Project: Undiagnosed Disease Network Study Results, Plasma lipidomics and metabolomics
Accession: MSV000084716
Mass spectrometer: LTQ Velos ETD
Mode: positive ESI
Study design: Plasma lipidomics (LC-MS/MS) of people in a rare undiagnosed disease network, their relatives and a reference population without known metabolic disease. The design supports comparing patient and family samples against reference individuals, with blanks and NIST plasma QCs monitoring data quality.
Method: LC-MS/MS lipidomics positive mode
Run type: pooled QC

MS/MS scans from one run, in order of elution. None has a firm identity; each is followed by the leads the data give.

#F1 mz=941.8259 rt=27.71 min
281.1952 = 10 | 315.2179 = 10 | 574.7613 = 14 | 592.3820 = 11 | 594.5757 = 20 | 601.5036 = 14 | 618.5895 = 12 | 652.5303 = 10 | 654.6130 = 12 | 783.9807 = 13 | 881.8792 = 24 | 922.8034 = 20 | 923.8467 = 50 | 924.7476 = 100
Tentative composition C59H109N2O6+. Another ion of the same compound would help confirm this.

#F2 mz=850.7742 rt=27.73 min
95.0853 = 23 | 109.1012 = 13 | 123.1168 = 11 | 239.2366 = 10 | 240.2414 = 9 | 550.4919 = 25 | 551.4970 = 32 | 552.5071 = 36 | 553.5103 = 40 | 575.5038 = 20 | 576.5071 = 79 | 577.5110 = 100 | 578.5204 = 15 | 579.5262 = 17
Ion formula C53H102NO6+; adduct and structure open. What was isolated is the M+2 isotope of that ion.

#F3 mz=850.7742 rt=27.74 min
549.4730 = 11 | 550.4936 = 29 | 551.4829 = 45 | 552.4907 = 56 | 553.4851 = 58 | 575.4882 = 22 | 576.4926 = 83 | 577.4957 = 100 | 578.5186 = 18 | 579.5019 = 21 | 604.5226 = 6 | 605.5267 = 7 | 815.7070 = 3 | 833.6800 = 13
Tentative composition C53H102NO6+. What was isolated is the M+2 isotope of that ion.

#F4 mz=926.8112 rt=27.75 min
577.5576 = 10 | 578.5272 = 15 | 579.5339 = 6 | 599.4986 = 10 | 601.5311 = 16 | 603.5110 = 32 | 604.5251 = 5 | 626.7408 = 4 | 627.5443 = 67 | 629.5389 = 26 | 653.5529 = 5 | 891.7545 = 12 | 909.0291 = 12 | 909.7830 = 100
Tentative composition C59H106NO6+. What was isolated is the M+2 isotope of that ion.

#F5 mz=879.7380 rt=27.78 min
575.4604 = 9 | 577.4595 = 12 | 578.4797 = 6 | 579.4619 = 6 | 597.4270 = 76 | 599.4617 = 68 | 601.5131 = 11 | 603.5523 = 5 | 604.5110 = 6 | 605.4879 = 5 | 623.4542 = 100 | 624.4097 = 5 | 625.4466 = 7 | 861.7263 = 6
Ion formula C55H100NaO6+; adduct and structure open. A better scan would help confirm this.

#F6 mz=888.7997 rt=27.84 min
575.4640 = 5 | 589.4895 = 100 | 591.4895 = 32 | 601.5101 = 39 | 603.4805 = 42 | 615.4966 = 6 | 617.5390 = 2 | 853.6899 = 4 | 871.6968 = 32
Tentative composition C56H106NO6+. Some main peaks are unassigned, so the spectrum may be mixed.

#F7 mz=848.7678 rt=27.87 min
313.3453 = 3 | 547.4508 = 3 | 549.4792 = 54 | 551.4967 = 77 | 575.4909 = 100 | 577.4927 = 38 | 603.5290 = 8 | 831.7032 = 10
Tentative composition C53H102NO6+. A better scan would help confirm this.

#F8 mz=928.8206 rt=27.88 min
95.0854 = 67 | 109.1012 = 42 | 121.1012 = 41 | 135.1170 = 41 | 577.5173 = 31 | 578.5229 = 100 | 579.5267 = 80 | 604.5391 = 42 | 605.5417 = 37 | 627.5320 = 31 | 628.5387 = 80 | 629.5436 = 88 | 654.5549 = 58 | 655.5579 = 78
Ion formula C59H108NO6+; adduct and structure open. What was isolated is the M+2 isotope of that ion.

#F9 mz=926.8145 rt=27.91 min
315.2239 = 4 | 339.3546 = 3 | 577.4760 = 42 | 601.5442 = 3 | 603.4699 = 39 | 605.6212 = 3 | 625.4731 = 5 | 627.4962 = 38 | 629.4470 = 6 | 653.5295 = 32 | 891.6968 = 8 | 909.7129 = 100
Ion formula C59H108NO6+; adduct and structure open. A better scan would help confirm this. Some main peaks are unassigned, so the spectrum may be mixed.

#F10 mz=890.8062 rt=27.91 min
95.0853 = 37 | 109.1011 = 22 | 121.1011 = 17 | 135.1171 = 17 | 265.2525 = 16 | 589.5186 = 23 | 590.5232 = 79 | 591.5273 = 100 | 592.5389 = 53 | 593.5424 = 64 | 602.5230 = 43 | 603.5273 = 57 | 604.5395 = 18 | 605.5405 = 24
Tentative composition C56H106NO6+. What was isolated is the M+2 isotope of that ion.

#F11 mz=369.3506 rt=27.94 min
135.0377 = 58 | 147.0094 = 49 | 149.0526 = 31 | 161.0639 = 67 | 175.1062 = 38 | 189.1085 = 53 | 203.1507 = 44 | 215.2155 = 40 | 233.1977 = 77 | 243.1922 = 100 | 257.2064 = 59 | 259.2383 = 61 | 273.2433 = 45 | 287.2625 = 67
Tentative composition C27H45+. A better scan would help confirm this. Some main peaks are unassigned, so the spectrum may be mixed.

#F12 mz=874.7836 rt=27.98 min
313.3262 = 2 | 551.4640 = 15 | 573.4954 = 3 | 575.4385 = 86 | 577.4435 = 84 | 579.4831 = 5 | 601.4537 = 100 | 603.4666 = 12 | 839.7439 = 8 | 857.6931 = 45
Ion formula C55H104NO6+; adduct and structure open. A better scan would help confirm this. Some main peaks are unassigned, so the spectrum may be mixed.

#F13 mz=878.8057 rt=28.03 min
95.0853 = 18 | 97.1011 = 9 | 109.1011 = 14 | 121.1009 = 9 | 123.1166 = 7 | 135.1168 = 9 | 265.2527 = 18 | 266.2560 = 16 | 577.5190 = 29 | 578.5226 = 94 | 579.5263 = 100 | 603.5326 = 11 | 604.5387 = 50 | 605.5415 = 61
Tentative composition C55H106NO6+. What was isolated is the M+2 isotope of that ion.

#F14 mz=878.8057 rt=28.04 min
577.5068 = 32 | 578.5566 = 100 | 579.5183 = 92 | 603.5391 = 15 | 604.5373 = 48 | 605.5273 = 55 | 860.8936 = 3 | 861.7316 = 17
Ion formula C55H106NO6+; adduct and structure open. What was isolated is the M+2 isotope of that ion.

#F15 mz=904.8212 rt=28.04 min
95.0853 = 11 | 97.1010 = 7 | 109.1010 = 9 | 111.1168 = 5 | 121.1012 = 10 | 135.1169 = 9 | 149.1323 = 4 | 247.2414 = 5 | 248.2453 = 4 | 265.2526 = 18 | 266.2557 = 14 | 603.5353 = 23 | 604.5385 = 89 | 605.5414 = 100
Ion formula C57H108NO6+; adduct and structure open. What was isolated is the M+2 isotope of that ion.
